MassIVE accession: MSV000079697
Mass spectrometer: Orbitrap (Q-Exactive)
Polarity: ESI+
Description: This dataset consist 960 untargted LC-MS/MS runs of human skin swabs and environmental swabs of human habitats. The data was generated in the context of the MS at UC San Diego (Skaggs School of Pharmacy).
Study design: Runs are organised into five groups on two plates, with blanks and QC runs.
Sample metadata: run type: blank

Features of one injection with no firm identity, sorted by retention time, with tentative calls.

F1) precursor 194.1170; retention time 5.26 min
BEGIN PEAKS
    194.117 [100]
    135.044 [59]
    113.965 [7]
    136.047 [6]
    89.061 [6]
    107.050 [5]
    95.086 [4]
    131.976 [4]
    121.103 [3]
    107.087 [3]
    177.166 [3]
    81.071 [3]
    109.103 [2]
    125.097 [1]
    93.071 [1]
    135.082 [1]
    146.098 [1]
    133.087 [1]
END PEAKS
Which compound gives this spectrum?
Ion formula C11H16NO2+; adduct and structure open. This scan alone may not settle the call. Estimated probability 0.98.
Fragment ions: 194.117 precursor; 135.044 C8H7O2+ loss of C3H9N; 95.086 C7H11+ loss of C4H5NO2

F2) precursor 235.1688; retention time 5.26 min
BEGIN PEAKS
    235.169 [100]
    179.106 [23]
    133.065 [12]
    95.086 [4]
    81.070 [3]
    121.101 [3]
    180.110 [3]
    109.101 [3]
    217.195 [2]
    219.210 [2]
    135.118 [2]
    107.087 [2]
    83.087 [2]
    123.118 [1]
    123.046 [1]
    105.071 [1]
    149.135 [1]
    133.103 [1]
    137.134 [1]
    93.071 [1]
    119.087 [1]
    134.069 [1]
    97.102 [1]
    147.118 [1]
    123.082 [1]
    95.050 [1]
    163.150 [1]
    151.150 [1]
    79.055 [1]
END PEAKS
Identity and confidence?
Ion C15H23O2+, likely [M+H]+ of C15H22O2; structure open. Estimated probability 0.80.
Fragment ions: 235.169 precursor; 179.106 C11H15O2+ loss of C4H8; 133.065 C9H9O+; 121.101 C9H13+; 119.087 C9H11+; 109.101 C8H13+; 97.102 C7H13+; 95.086 C7H11+; 81.070 C6H9+

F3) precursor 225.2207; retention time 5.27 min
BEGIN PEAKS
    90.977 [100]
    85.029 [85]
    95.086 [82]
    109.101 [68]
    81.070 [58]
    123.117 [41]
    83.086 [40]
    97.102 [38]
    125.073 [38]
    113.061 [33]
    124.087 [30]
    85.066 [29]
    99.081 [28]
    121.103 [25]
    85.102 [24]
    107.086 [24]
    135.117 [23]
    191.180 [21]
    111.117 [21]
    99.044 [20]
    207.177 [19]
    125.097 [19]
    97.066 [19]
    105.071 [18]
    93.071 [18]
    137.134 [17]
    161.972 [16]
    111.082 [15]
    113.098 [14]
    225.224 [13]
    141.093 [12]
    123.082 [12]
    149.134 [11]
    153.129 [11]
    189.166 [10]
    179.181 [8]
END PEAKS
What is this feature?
Ion C15H29O+, likely [M+H]+ of C15H28O; structure open.

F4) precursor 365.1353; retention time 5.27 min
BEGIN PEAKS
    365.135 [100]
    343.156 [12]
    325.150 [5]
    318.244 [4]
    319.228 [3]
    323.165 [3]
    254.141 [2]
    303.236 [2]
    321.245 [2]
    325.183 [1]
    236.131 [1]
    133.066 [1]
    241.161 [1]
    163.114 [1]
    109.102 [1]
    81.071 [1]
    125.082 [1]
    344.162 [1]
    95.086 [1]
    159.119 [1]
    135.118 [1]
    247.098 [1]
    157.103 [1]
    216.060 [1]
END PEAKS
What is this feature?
Tentative composition C20H22NaO5+.

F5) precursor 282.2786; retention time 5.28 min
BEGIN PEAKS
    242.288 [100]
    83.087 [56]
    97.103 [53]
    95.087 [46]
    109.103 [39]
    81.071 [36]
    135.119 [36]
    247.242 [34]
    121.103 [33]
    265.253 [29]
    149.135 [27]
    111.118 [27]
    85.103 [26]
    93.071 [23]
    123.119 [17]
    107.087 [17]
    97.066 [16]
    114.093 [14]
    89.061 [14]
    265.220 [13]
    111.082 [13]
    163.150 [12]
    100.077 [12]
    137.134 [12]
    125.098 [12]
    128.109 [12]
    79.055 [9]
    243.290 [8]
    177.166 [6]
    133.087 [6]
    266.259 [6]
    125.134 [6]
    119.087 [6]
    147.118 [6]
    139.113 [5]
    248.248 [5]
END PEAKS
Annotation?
Mass differences fit NH3 to 265.253, H2O + NH3 to 247.242. Fragments with one fitting formula: 139.113 C9H15O+, 79.055 C6H7+. No formula scored well. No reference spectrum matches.

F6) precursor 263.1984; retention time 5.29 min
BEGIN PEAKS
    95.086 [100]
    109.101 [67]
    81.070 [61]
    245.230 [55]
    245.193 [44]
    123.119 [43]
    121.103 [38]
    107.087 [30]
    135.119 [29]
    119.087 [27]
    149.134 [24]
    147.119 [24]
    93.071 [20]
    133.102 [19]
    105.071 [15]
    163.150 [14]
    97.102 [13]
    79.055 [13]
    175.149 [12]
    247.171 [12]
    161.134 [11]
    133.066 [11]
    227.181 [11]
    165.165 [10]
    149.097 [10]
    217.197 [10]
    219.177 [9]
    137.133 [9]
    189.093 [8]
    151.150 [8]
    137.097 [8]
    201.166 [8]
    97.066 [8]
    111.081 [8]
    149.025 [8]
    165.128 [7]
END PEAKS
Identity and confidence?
Tentative composition C17H27O2+. Estimated probability 0.78.
Fragment ions: 247.171 C16H23O2+ loss of CH4; 217.197 C16H25+ loss of CH2O2; 175.149 C13H19+ loss of C4H8O2; 165.128 C11H17O+ loss of C6H10O; 161.134 C12H17+; 149.134 C11H17+; 149.097 C10H13O+; 137.133 C10H17+; 137.097 C9H13O+; 133.102 C10H13+; 133.066 C9H9O+; 111.081 C7H11O+; 109.101 C8H13+; 97.102 C7H13+; 97.066 C6H9O+; 95.086 C7H11+; 93.071 C7H9+; 81.070 C6H9+; 79.055 C6H7+

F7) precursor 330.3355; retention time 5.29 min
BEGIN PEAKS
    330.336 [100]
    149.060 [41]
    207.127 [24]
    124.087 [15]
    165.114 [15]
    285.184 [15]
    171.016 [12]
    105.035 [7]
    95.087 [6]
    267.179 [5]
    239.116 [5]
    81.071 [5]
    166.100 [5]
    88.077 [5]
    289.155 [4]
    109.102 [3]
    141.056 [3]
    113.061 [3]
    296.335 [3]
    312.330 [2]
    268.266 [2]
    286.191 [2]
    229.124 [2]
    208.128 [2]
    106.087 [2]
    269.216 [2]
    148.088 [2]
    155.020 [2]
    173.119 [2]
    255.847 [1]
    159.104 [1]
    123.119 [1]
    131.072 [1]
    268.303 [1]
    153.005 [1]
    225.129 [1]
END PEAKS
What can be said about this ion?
Tentative composition C20H44NO2+. This scan alone may not settle the call.

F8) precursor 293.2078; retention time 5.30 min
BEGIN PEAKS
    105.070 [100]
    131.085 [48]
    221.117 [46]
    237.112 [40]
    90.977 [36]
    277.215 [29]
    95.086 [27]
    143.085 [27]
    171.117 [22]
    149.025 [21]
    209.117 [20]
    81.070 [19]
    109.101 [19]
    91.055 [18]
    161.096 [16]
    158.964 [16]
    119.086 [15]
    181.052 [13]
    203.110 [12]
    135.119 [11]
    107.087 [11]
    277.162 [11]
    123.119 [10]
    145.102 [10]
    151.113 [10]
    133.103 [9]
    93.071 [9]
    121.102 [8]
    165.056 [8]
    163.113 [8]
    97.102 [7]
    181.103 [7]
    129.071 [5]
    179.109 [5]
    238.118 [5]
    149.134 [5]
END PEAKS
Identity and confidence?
Fragments with one fitting formula: 145.102 C11H13+, 109.101 C8H13+, 97.102 C7H13+, 95.086 C7H11+, 91.055 C7H7+, 81.070 C6H9+. Often a marker: 91.055 (benzyl or tropylium); isomers are possible. No formula scored well. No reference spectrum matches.

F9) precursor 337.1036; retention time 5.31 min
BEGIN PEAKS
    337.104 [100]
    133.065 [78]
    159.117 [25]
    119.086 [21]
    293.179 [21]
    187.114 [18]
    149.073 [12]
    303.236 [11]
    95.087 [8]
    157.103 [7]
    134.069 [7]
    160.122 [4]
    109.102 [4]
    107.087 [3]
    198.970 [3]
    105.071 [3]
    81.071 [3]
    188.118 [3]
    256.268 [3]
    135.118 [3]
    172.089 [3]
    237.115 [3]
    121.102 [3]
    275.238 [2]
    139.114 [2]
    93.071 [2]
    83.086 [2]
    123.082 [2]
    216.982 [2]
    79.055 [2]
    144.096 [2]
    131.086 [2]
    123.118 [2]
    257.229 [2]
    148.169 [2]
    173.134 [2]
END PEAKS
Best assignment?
Tentative composition C18H18NaO5+. Estimated probability 0.68.
Fragment ions: 337.104 precursor; 159.117 C12H15+; 133.065 C9H9O+; 119.086 C9H11+; 109.102 C8H13+; 107.087 C8H11+

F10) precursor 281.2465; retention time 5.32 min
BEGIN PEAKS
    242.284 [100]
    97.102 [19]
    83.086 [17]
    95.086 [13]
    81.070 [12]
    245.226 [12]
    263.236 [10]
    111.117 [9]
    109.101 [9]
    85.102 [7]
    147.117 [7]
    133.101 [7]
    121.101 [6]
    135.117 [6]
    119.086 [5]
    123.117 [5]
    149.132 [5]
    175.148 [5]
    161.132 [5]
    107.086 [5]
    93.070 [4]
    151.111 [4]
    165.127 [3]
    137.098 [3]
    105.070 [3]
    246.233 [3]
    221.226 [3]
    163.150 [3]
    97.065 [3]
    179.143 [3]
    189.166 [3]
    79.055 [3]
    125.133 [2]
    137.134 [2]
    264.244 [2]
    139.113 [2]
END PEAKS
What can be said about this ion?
Ion formula C18H33O2+; adduct and structure open. Some main peaks are unassigned, so the spectrum may be mixed.

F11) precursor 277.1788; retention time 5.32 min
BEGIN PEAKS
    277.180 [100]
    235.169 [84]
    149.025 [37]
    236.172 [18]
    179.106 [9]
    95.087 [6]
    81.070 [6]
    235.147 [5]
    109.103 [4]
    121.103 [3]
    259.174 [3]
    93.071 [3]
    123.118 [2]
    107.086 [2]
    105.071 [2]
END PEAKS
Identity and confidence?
Ion formula C17H25O3+; adduct and structure open. This scan alone may not settle the call. Estimated probability 0.95.
Fragment ions: 277.180 precursor; 235.169 C15H23O2+ loss of C2H2O; 179.106 C11H15O2+ loss of C6H10O; 81.070 C6H9+
Ranked candidates for C17H24O3 [M+H]+: 32% cyclandelate, CC1CC(OC(=O)C(O)c2ccccc2)CC(C)(C)C1; 3% CC(=O)Oc1c(C)cc2c(c1O)C(C)CCC2C(C)C; 65% something else

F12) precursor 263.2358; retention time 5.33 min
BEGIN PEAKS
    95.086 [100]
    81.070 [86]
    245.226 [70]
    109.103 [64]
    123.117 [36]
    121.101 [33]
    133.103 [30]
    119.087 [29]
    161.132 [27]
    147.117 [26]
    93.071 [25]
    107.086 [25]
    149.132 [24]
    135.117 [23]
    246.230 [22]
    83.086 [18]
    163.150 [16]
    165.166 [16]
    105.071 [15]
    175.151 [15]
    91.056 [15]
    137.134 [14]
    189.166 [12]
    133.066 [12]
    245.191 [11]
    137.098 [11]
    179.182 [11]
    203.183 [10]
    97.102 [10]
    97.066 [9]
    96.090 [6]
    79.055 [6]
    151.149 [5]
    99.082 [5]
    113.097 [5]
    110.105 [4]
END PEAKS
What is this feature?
Mass differences fit H2O to 245.226. Candidate ion formulas, none certain: C18H31O+ (61% of fragment height). Assuming C18H31O+: assigned ions: 245.226 C18H29+, 161.132 C12H17+, 151.149 C11H19+, 149.132 C11H17+, 147.117 C11H15+, 135.117 C10H15+, 123.117 C9H15+, 121.101 C9H13+, 107.086 C8H11+, 99.082 C6H11O+, 97.102 C7H13+, 95.086 C7H11+, 83.086 C6H11+, 81.070 C6H9+, 79.055 C6H7+. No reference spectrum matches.

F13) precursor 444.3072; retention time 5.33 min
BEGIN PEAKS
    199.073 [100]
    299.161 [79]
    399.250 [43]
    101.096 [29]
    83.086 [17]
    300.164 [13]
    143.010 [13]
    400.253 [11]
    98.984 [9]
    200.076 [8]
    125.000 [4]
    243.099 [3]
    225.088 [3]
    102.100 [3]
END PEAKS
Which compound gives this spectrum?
Ion C20H47NO7P+, likely [M+NH4]+ of C20H43O7P; structure open. Estimated probability 0.85.
Fragment ions: 399.250 C18H40O7P+ loss of C2H7N; 299.161 C12H28O6P+; 199.073 C6H16O5P+; 143.010 C2H8O5P+; 101.096 C6H13O+; 98.984 H4O4P+; 83.086 C6H11+
Ranked candidates for C20H43O7P [M+NH4]+: 10% CCCCCCOCCOP(=O)(OCCOCCCC)OCCOCCCC (in silico); 90% something else

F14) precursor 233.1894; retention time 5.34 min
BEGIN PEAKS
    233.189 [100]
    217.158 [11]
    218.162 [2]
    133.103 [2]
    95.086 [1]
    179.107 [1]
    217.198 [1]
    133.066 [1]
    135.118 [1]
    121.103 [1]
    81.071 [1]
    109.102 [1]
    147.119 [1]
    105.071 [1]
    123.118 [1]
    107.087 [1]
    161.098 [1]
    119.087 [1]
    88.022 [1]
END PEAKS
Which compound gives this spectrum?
Ion formula C16H25O+; adduct and structure open. This scan alone may not settle the call. Estimated probability 0.96.
Fragment ions: 233.189 precursor; 217.158 C15H21O+ loss of CH4; 119.087 C9H11+; 109.102 C8H13+; 95.086 C7H11+

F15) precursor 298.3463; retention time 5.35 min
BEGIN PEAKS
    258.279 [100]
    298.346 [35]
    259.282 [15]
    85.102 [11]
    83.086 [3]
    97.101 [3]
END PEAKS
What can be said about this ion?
Tentative composition C20H44N+. Some main peaks are unassigned, so the spectrum may be mixed.

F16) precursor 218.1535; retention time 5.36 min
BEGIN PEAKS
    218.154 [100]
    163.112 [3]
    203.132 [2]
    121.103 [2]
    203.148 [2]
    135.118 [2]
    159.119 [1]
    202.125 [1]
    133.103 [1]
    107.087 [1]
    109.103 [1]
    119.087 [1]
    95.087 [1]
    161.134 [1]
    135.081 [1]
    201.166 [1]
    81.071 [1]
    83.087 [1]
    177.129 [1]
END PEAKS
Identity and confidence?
Tentative composition C14H20NO+.
